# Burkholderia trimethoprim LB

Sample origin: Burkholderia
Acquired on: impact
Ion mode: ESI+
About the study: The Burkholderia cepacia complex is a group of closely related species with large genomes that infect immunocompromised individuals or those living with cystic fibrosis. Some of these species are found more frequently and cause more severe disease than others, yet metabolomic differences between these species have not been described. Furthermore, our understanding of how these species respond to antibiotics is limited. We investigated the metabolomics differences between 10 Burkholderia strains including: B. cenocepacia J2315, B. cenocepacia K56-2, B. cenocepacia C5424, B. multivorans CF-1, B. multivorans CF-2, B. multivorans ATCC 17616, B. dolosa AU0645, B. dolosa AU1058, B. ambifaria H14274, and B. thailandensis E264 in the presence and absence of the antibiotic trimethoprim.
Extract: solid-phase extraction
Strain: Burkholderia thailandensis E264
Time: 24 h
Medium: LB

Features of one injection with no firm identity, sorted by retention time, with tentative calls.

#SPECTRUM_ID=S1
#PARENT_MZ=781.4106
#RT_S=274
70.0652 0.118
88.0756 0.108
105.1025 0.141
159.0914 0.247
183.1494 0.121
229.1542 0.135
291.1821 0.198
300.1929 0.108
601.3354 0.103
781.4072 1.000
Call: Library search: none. No confident formula. By mass alone: 159.0914 C10H11N2+, 105.1025 C4H13N2O+, 88.0756 C4H10NO+, 70.0652 C4H8N+. Possible markers: 159.0914 (tryptophan immonium), 70.0652 (proline immonium).

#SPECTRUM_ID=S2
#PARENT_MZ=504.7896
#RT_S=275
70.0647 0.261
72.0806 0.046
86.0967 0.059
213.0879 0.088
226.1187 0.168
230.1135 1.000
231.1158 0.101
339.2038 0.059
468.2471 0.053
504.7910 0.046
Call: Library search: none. No confident formula. By mass alone: 86.0967 C5H12N+, 70.0647 C4H8N+. Possible markers: 70.0647 (proline immonium).

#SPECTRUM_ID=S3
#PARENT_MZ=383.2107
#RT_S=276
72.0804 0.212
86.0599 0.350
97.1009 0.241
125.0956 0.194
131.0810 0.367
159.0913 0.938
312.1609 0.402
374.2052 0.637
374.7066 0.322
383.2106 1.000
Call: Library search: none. No confident formula. By mass alone: 159.0913 C10H11N2+, 131.0810 C5H11N2O2+, 125.0956 C8H13O+, 97.1009 C7H13+, 86.0599 C4H8NO+, 72.0804 C4H10N+. Possible markers: 159.0913 (tryptophan immonium).
